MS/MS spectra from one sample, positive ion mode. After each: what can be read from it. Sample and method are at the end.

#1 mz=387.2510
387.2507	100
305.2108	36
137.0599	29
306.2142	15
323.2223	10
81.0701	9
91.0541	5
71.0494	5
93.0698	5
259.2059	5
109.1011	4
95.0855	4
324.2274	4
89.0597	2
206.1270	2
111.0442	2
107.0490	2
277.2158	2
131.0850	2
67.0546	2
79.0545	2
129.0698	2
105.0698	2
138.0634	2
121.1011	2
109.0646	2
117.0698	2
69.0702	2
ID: Likely formula C22H36O4 ([M+Na]+, ion C22H36NaO4+). Observed at 5.1 min.
Peak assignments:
- 67.0546: C5H7+
- 69.0702: C5H9+
- 71.0494: C4H7O+
- 79.0545: C6H7+
- 81.0701: C6H9+
- 91.0541: C7H7+
- 93.0698: C7H9+
- 95.0855: C7H11+
- 105.0698: C8H9+
- 107.0490: C7H7O+
- 109.0646: C7H9O+
- 109.1011: C8H13+
- 111.0442: C6H7O2+
- 117.0698: C9H9+
- 121.1011: C9H13+
- 129.0698: C10H9+
- 131.0850: C10H11+
- 137.0599: C8H9O2+
- 259.2059: C18H27O+
- 277.2158: C18H29O2+
- 305.2108: C19H29O3+ (loss of C3H7NaO)
- 323.2223: C19H31O4+ (loss of C3H5Na)
- 387.2507: C22H36NaO4+ (precursor)

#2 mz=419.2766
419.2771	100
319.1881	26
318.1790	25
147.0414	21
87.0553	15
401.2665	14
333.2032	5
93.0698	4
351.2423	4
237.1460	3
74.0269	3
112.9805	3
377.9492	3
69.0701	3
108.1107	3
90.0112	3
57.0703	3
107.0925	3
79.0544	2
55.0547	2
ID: Likely formula C23H40O5 ([M+Na]+, ion C23H40NaO5+). This scan alone may not settle the call. Observed at 5.1 min.
Peak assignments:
- 55.0547: C4H7+
- 57.0703: C4H9+
- 69.0701: C5H9+
- 79.0544: C6H7+
- 93.0698: C7H9+
- 147.0414: C7H8NaO2+
- 237.1460: C12H22NaO3+
- 318.1790: C17H27NaO4+•
- 319.1881: C17H28NaO4+
- 333.2032: C18H30NaO4+ (loss of C5H10O)
- 401.2665: C23H38NaO4+ (loss of H2O)
- 419.2771: C23H40NaO5+ (precursor)

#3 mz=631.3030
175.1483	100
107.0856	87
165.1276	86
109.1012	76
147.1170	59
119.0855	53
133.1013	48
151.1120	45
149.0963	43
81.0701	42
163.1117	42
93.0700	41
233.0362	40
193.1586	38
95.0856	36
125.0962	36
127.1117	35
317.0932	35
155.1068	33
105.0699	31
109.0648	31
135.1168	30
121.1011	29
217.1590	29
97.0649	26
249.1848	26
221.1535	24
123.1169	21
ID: By mass alone: 151.1120 C10H15O+, 147.1170 C11H15+, 135.1168 C10H15+, 133.1013 C10H13+, 123.1169 C9H15+, 121.1011 C9H13+, 119.0855 C9H11+, 109.1012 C8H13+, 107.0856 C8H11+, 105.0699 C8H9+, 95.0856 C7H11+, 93.0700 C7H9+, 81.0701 C6H9+. Formula candidates: C34H48O9P+ (100% of fragment height). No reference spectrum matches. Observed at 5.4 min.

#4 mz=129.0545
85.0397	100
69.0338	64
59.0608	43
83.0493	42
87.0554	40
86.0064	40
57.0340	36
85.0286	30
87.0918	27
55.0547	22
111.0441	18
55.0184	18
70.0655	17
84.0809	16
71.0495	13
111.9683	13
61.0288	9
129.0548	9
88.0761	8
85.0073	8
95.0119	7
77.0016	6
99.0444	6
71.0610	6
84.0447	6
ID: Mass differences fit H2O to 111.0441, CH2O2 to 83.0493, C2H4O2 to 69.0338, C2H2O3 to 55.0547. By mass alone: 99.0444 C5H7O2+, 87.0554 C3H7N2O+, 85.0397 C3H5N2O+, 85.0286 C4H5O2+, 84.0447 C4H6NO+, 71.0610 C3H7N2+, 71.0495 C4H7O+, 69.0338 C4H5O+, 61.0288 C2H5O2+, 59.0608 C2H7N2+, 57.0340 C3H5O+, 55.0547 C4H7+, 55.0184 C3H3O+. No confident formula. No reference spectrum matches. Observed at 5.2 min.

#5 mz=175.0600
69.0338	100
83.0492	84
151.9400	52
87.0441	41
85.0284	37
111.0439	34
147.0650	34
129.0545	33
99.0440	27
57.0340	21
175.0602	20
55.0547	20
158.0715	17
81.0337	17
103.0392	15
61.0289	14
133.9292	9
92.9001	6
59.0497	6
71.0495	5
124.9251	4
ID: Likely formula C7H10O5 ([M+H]+, ion C7H11O5+). Observed at 5.2 min.
Possible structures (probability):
- 0.41 O=COC1COC2C(O)COC12 as [M+H]+
- 0.06 [2-(3,4-dihydroxyoxolan-2-yl)-2-hydroxyethyl] formate, O=COCC(O)C1OCC(O)C1O as [M+H-H2O]+
- 0.06 3,5,10,11-tetraoxatricyclo[6.2.1.02,6]undecan-7-ol, OC1C2COC(O2)C2OCOC12 as [M+H]+
- 0.47 something else
Peak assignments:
- 55.0547: C4H7+
- 57.0340: C3H5O+
- 59.0497: C3H7O+
- 61.0289: C2H5O2+
- 69.0338: C4H5O+
- 71.0495: C4H7O+
- 81.0337: C5H5O+ (loss of C2H6O4)
- 83.0492: C5H7O+ (loss of C2H4O4)
- 85.0284: C4H5O2+ (loss of C3H6O3)
- 87.0441: C4H7O2+ (loss of C3H4O3)
- 99.0440: C5H7O2+ (loss of C2H4O3)
- 103.0392: C4H7O3+ (loss of C3H4O2)
- 111.0439: C6H7O2+ (loss of CH2O2 + H2O)
- 129.0545: C6H9O3+ (loss of CH2O2)
- 147.0650: C6H11O4+ (loss of CO)
- 175.0602: C7H11O5+ (precursor)

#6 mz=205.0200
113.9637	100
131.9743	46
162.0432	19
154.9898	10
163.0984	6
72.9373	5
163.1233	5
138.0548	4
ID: Likely inorganic or metal-containing ion. Observed at 5.5 min.

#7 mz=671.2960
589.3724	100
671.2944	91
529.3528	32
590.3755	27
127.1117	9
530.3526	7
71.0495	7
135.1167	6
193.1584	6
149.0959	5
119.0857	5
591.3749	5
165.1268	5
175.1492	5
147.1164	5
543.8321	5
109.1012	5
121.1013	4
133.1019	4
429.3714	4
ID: By mass alone: 135.1167 C10H15+, 119.0857 C9H11+, 71.0495 C4H7O+. No confident formula. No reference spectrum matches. Observed at 5.5 min.

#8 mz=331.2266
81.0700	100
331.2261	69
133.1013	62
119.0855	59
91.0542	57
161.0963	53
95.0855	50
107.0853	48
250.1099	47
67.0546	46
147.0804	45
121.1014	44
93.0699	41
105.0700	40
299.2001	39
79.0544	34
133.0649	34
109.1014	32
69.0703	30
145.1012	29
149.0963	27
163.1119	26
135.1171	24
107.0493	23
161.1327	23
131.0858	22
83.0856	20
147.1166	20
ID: Tentative composition C19H32NaO3+. Observed at 5.4 min.
Possible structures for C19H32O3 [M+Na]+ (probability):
- 0.04 CC12CCC3C(C(O)CC4CC(O)CCC43C)C1CCC2O
- 0.04 Androstane-3,11,17-triol #, CC12CC(O)C3C(CCC4CC(O)CCC43C)C1CCC2O
- 0.03 Androstanetriol, CC12CCCC1C1CC(O)C3(O)CC(O)CCC3(C)C1CC2
- 0.03 5alpha-androstane-3beta,6alpha,17beta-triol, CC12CCC3C(CC(O)C4CC(O)CCC43C)C1CCC2O
- 0.86 something else
Peak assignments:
- 67.0546: C5H7+
- 69.0703: C5H9+
- 79.0544: C6H7+
- 81.0700: C6H9+
- 83.0856: C6H11+
- 91.0542: C7H7+
- 93.0699: C7H9+
- 95.0855: C7H11+
- 105.0700: C8H9+
- 107.0493: C7H7O+
- 107.0853: C8H11+
- 109.1014: C8H13+
- 119.0855: C9H11+
- 121.1014: C9H13+
- 131.0858: C10H11+
- 133.0649: C9H9O+
- 133.1013: C10H13+
- 135.1171: C10H15+
- 145.1012: C11H13+
- 147.0804: C10H11O+
- 147.1166: C11H15+
- 149.0963: C10H13O+
- 161.0963: C11H13O+
- 161.1327: C12H17+
- 163.1119: C11H15O+
- 331.2261: C19H32NaO3+ (precursor)

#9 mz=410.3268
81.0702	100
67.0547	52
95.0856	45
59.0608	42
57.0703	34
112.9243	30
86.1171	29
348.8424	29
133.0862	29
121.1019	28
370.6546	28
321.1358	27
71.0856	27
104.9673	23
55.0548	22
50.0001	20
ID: Tentative composition C24H44NO4+. Observed at 5.2 min.
Peak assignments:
- 55.0548: C4H7+
- 57.0703: C4H9+
- 67.0547: C5H7+
- 71.0856: C5H11+
- 81.0702: C6H9+
- 95.0856: C7H11+
- 121.1019: C9H13+

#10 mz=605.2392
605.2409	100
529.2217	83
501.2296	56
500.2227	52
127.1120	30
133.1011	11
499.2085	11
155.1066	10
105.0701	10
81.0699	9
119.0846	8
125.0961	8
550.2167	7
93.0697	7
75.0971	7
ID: Likely formula C35H32N4O6 ([M+H]+, ion C35H33N4O6+). Likely class: Tetrapyrroles and derivatives. Observed at 5.4 min.
Possible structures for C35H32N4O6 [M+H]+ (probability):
- 0.30 C=Cc1c(C)c2[nH]c1=CC1=NC(=CC3=C(C)C4=C(O)C(O)(C(=O)OC)C(=C5N=C(C=2)C(C)=C5C=CC(=O)O)C4=N3)C(CC)=C1C
- 0.70 something else
Peak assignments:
- 81.0699: C6H9+
- 93.0697: C7H9+
- 105.0701: C8H9+
- 119.0846: C9H11+
- 125.0961: C8H13O+
- 127.1120: C8H15O+
- 133.1011: C10H13+
- 155.1066: C9H15O2+
- 499.2085: C29H29N3O5+•
- 500.2227: C34H30NO3+
- 529.2217: C33H29N4O3+ (loss of C2H4O3)
- 605.2409: C35H33N4O6+ (precursor)

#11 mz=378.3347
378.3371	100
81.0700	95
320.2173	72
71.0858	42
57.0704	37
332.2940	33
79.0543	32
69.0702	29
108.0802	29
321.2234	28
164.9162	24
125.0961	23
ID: Likely formula C22H45NO2 ([M+Na]+, ion C22H45NNaO2+). Likely class: Fatty Acyls. Another ion of the same compound would help confirm this. Observed at 5.3 min.
Peak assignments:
- 57.0704: C4H9+
- 69.0702: C5H9+
- 71.0858: C5H11+
- 79.0543: C6H7+
- 81.0700: C6H9+
- 108.0802: C7H10N+
- 125.0961: C8H13O+
- 332.2940: C20H39NNaO+ (loss of C2H6O)
- 378.3371: C22H45NNaO2+ (precursor)

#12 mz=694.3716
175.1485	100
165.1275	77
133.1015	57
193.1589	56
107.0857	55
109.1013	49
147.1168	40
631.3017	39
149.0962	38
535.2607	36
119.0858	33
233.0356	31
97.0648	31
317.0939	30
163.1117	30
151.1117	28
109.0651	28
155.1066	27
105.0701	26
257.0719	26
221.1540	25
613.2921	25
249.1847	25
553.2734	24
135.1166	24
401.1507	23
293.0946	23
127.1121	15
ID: By mass alone: 147.1168 C11H15+, 135.1166 C10H15+, 133.1015 C10H13+, 127.1121 C8H15O+, 119.0858 C9H11+, 109.1013 C8H13+, 109.0651 C7H9O+, 107.0857 C8H11+, 105.0701 C8H9+. No confident formula. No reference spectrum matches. Observed at 5.5 min.

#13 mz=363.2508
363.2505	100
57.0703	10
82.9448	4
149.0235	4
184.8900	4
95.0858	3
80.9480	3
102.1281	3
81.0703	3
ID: Tentative composition C20H36NaO4+. Another ion of the same compound would help confirm this. Observed at 5.2 min.

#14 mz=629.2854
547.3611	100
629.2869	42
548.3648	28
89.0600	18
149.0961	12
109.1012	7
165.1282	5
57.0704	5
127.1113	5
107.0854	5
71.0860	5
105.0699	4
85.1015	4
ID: By mass alone: 165.1282 C11H17O+, 109.1012 C8H13+, 89.0600 C4H9O2+, 57.0704 C4H9+. No confident formula. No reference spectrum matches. Observed at 5.1 min.

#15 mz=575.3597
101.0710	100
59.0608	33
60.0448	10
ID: By mass alone: 101.0710 C4H9N2O+, 60.0448 C2H6NO+, 59.0608 C2H7N2+. No confident formula. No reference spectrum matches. Observed at 5.5 min.

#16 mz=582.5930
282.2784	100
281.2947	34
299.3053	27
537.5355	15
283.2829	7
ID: Tentatively N-[2-(hexadecanoylamino)ethyl]octadecanamide, CCCCCCCCCCCCCCCCCC(=O)NCCNC(=O)CCCCCCCCCCCCCCC or a related isomer (C36H72N2O2, [M+NH4]+). Observed at 5.5 min.
Possible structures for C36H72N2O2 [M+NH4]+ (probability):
- 0.52 N-[2-(hexadecanoylamino)ethyl]octadecanamide, CCCCCCCCCCCCCCCCCC(=O)NCCNC(=O)CCCCCCCCCCCCCCC
- 0.48 something else
Peak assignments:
- 281.2947: C18H37N2+
- 282.2784: C18H36NO+
- 299.3053: C18H39N2O+
- 537.5355: C34H69N2O2+ (loss of C2H7N)

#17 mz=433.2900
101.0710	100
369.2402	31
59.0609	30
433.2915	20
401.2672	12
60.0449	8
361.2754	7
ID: Tentative composition C24H42NaO5+. This scan alone may not settle the call. Some main peaks are unassigned, so the spectrum may be mixed. Observed at 5.1 min.

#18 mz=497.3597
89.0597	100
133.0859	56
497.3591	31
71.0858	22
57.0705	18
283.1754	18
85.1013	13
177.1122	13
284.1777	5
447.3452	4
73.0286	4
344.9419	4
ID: Tentative composition C30H50NaO4+. Another ion of the same compound would help confirm this. Observed at 5.4 min.
Peak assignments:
- 57.0705: C4H9+
- 71.0858: C5H11+
- 73.0286: C3H5O2+
- 85.1013: C6H13+
- 497.3591: C30H50NaO4+ (precursor)

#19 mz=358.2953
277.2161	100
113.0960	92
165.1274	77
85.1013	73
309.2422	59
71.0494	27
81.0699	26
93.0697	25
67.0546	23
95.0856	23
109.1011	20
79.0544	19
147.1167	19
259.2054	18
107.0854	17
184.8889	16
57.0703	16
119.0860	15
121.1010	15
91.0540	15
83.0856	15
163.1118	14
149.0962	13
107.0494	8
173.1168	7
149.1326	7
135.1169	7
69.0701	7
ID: Likely formula C20H36O4 ([M+NH4]+, ion C20H40NO4+). Observed at 5.2 min.
Peak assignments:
- 57.0703: C4H9+
- 67.0546: C5H7+
- 69.0701: C5H9+
- 71.0494: C4H7O+
- 79.0544: C6H7+
- 81.0699: C6H9+
- 83.0856: C6H11+
- 85.1013: C6H13+
- 91.0540: C7H7+
- 93.0697: C7H9+
- 95.0856: C7H11+
- 107.0494: C7H7O+
- 107.0854: C8H11+
- 109.1011: C8H13+
- 113.0960: C7H13O+
- 119.0860: C9H11+
- 121.1010: C9H13+
- 135.1169: C10H15+
- 147.1167: C11H15+
- 149.0962: C10H13O+
- 149.1326: C11H17+
- 163.1118: C11H15O+
- 165.1274: C11H17O+
- 173.1168: C9H17O3+
- 259.2054: C18H27O+ (loss of C2H13NO3)
- 277.2161: C18H29O2+ (loss of C2H11NO2)
- 309.2422: C19H33O3+ (loss of CH7NO)

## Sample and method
Source given for the study: environmental samples
Acquired on: Q Exactive
Preparation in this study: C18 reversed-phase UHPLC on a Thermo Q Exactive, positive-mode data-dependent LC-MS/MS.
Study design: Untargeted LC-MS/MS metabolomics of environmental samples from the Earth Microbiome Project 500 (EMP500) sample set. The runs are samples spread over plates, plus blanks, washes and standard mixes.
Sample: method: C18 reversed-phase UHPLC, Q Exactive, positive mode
Dataset: EMP 500 Metabolomics
Tags: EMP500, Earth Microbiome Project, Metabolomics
